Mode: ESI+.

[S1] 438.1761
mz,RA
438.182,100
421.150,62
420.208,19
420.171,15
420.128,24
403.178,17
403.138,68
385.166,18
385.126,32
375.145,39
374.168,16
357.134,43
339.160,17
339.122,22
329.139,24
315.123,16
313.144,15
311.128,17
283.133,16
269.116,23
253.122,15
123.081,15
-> Neutral losses: NH3 to 421.150, H2O + NH3 to 403.138. Ranked ion formulas (unconfirmed): C21H28NO9+ (64% of fragment height). If right, neutral C21H24O9, [M+NH4]+. If C21H28NO9+: assigned ions: 421.150 C21H25O9+, 403.138 C21H23O8+, 375.145 C20H23O7+, 357.134 C20H21O6+, 339.122 C20H19O5+, 329.139 C19H21O5+, 315.123 C18H19O5+, 313.144 C19H21O4+, 311.128 C19H19O4+, 283.133 C18H19O3+, 269.116 C17H17O3+, 253.122 C17H17O2+, 123.081 C8H11O+. Retention 249 s.

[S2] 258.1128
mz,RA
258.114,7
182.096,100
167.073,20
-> Ion C15H16NO3+, likely [M+H]+ of C15H15NO3; structure open. Confidence 0.85. Retention 250 s.
Peaks:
  167.073: C12H9N+•
  182.096: C13H12N+ loss of C2H4O3
  258.114: precursor
Structure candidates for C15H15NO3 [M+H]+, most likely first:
  2-(1-phenyl-1-pyridin-2-ylethoxy)acetic acid, CC(OCC(=O)O)(c1ccccc1)c1ccccn1 (13%)
  not listed (87%)

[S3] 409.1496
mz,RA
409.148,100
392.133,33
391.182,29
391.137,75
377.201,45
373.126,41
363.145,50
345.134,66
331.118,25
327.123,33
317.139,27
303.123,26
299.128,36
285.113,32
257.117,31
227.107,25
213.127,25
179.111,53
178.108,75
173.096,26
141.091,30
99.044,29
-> The ion is C20H25O9+. Class: Prenol lipids. Confidence 1.00. Retention 258 s.
Peaks:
  99.044: C5H7O2+
  141.091: C8H13O2+
  173.096: C12H13O+
  213.127: C15H17O+ loss of C5H8O8
  227.107: C15H15O2+ loss of C5H10O7
  257.117: C16H17O3+ loss of C4H8O6
  285.113: C17H17O4+ loss of C3H8O5
  299.128: C18H19O4+ loss of C2H6O5
  303.123: C17H19O5+ loss of C3H6O4
  317.139: C18H21O5+ loss of C2H4O4
  327.123: C19H19O5+ loss of CH6O4
  331.118: C18H19O6+ loss of C2H6O3
  345.134: C19H21O6+ loss of CH2O2 + H2O
  409.148: precursor

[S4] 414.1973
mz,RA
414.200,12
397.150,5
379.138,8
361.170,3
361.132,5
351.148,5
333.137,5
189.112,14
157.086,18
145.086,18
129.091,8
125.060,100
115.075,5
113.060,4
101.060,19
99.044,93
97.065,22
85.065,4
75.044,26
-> Ion C16H32NO11+, likely [M+NH4]+ of C16H28O11; structure open. Confidence 0.79. Retention 252 s.
Peaks:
  75.044: C3H7O2+
  85.065: C5H9O+
  97.065: C6H9O+
  99.044: C5H7O2+
  101.060: C5H9O2+
  115.075: C6H11O2+
  125.060: C7H9O2+
  129.091: C7H13O2+
  145.086: C7H13O3+
  157.086: C8H13O3+
  189.112: C9H17O4+
  414.200: precursor

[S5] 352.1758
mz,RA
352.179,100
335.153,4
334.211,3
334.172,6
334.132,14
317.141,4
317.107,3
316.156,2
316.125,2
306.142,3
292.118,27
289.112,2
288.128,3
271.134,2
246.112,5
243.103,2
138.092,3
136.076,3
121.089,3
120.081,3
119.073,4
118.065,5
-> Small ions: 138.092 C8H12NO+, 136.076 C8H10NO+, 120.081 C8H10N+, 118.065 C8H8N+. Retention 263 s.

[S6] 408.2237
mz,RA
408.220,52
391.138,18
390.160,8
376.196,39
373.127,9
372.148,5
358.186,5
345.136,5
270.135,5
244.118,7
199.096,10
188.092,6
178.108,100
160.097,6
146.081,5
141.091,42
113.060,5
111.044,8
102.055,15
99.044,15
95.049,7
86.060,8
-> Tentative composition C18H34NO9+. Confidence 0.59. Retention 259 s.
Peaks:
  86.060: C4H8NO+
  95.049: C6H7O+
  99.044: C5H7O2+
  102.055: C4H8NO2+
  111.044: C6H7O2+
  113.060: C6H9O2+
  141.091: C8H13O2+
  146.081: C6H12NO3+
  160.097: C7H14NO3+
  178.108: C7H16NO4+
  188.092: C8H14NO4+
  199.096: C10H15O4+
  244.118: C11H18NO5+ loss of C7H16O4
  358.186: C17H28NO7+ loss of CH6O2
  376.196: C17H30NO8+ loss of CH4O
  408.220: precursor

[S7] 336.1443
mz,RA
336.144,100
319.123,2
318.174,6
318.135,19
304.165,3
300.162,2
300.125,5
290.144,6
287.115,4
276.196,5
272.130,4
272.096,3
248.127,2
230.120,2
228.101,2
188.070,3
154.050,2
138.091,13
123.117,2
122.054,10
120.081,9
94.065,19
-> The ion is C17H22NO6+. Retention 267 s.

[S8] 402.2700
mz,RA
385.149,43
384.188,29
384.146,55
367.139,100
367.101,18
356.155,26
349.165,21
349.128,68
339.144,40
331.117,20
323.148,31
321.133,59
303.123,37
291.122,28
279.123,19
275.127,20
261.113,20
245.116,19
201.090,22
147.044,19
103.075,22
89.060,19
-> Ion C17H40NO9+, likely [M+NH4]+ of C17H36O9; structure open. Some main peaks are unassigned, so the spectrum may be mixed. Retention 257 s.

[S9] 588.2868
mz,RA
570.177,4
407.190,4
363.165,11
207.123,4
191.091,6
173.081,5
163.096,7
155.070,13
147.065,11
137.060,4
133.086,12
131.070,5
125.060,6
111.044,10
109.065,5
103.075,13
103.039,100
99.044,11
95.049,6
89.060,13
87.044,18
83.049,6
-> Ranked ion formulas (unconfirmed): C24H46NO15+ (100% of fragment height). If right, neutral C24H42O15, [M+NH4]+. If C24H46NO15+: main product ions: 407.190 C18H31O10+, 363.165 C16H27O9+, 207.123 C9H19O5+, 191.091 C8H15O5+, 173.081 C8H13O4+, 163.096 C7H15O4+, 155.070 C8H11O3+, 147.065 C6H11O4+, 137.060 C8H9O2+, 133.086 C6H13O3+, 131.070 C6H11O3+, 125.060 C7H9O2+, 111.044 C6H7O2+, 109.065 C7H9O+, 103.075 C5H11O2+, 103.039 C4H7O3+, 99.044 C5H7O2+, 95.049 C6H7O+, 89.060 C4H9O2+, 87.044 C4H7O2+, 83.049 C5H7O+. Retention 266 s.

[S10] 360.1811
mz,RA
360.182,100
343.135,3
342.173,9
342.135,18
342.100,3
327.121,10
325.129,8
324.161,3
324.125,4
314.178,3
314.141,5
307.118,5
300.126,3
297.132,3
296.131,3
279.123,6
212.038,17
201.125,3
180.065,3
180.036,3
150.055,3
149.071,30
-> No annotation. Retention 262 s.

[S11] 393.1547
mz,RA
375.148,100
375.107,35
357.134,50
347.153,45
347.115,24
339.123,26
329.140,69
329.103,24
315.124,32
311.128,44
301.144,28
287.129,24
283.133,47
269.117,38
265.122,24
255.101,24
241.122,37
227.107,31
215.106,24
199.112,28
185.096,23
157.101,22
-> Neutral losses: 2 H2O to 357.134, 3 H2O to 339.123, CH2O2 + H2O to 329.140. Small ions: 157.101 C12H13+. Retention 241 s.

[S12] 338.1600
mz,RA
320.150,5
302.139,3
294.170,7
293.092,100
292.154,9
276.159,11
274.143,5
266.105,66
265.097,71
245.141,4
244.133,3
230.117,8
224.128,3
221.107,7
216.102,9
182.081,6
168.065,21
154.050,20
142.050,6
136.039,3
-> Small ions: 168.065 C8H10NO3+, 154.050 C7H8NO3+, 142.050 C6H8NO3+. Retention 247 s.

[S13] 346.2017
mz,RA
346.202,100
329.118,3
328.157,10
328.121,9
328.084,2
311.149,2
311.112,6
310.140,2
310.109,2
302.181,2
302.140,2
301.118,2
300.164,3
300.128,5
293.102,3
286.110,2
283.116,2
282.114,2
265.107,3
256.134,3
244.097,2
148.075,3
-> Not annotated. Retention 243 s.

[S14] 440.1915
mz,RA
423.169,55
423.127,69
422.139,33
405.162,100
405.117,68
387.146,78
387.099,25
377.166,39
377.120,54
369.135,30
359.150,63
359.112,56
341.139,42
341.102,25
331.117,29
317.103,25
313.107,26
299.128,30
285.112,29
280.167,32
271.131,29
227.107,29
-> Tentative composition C21H30NO9+. A better scan would help confirm this. Retention 243 s.

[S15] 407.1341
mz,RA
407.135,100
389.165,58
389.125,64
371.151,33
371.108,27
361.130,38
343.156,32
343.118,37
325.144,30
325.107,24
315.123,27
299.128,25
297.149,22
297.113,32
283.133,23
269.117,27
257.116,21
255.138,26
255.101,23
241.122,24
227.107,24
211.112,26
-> Reads as calcium adduct ion (CaC18H27N2O4S+). Confidence 0.73. Retention 243 s.

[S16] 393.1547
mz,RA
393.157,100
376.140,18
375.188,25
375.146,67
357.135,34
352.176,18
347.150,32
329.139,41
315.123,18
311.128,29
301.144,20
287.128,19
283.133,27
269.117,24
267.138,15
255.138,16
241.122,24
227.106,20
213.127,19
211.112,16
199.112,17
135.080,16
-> Neutral losses: CH2O2 to 347.150, CH2O2 + H2O to 329.139. Small ions: 135.080 C9H11O+. Retention 267 s.

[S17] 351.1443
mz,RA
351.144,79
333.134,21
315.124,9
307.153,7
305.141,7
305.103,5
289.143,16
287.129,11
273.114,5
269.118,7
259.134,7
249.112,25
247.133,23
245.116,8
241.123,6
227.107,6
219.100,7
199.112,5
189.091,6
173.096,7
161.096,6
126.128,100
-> Ion C18H23O7+, likely [M+H]+ of C18H22O7; structure open. Retention 253 s.

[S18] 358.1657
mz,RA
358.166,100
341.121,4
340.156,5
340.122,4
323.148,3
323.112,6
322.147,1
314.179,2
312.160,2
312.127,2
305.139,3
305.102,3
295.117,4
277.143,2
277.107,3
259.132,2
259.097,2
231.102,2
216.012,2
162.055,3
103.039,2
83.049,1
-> Likely metal adduct ion. Confidence 0.54. Retention 250 s.

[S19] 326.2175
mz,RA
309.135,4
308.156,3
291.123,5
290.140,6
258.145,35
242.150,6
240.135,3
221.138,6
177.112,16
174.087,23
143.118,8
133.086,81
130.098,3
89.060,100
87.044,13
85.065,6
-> Small ions: 174.087 C6H12N3O3+, 143.118 C7H15N2O+, 133.086 C6H13O3+, 89.060 C4H9O2+, 87.044 C4H7O2+, 85.065 C5H9O+. Retention 244 s.

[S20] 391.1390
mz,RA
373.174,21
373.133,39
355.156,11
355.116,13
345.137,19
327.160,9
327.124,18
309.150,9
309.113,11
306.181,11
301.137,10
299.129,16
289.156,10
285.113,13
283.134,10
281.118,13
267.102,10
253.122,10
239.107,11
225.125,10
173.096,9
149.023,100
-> Neutral losses: CH2O2 + H2O to 327.124. Retention 255 s.

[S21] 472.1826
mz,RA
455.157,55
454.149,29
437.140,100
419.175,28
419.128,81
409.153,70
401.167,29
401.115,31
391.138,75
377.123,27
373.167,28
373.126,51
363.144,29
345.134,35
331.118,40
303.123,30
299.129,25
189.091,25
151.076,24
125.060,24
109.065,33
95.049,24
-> Tentative composition C21H30NO11+. A better scan would help confirm this. Confidence 0.78. Retention 261 s.
Peaks:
  95.049: C6H7O+
  109.065: C7H9O+
  125.060: C7H9O2+
  151.076: C9H11O2+
  189.091: C12H13O2+
  303.123: C17H19O5+ loss of C4H11NO6
  331.118: C18H19O6+ loss of C3H11NO5
  345.134: C19H21O6+ loss of C2H9NO5
  363.144: C19H23O7+ loss of C2H7NO4
  377.123: C19H21O8+ loss of C2H9NO3
  391.138: C20H23O8+ loss of CH7NO3
  401.167: C18H27NO9+•

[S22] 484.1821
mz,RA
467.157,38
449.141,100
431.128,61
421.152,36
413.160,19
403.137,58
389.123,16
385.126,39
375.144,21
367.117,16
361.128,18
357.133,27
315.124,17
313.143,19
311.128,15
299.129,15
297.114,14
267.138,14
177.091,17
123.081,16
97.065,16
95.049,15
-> Ion C22H30NO11+, likely [M+NH4]+ of C22H26O11; structure open. A better scan would help confirm this. Confidence 0.87. Retention 252 s.
Peaks:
  95.049: C6H7O+
  97.065: C6H9O+
  123.081: C8H11O+
  177.091: C11H13O2+
  267.138: C18H19O2+
  299.129: C18H19O4+ loss of C4H11NO7
  311.128: C19H19O4+ loss of C3H11NO7
  313.143: C19H21O4+ loss of C3H9NO7
  315.124: C18H19O5+ loss of C4H11NO6
  357.133: C20H21O6+ loss of C2H9NO5
  361.128: C19H21O7+ loss of C3H9NO4
  367.117: C21H19O6+ loss of CH11NO5
  375.144: C20H23O7+ loss of C2H7NO4
  389.123: C20H21O8+ loss of C2H9NO3
  467.157: C22H27O11+ loss of NH3

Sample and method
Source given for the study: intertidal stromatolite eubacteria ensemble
Mass spectrometer: Q Exactive
Site: S1
Method: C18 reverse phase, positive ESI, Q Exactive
Material: pool water (dissolved organic matter)
Setting: stromatolite barrage pool
Study: South African (Nov 2018) stromatolites Dissolved Organic Matter analysis of Schoenmakerskop barrage pool
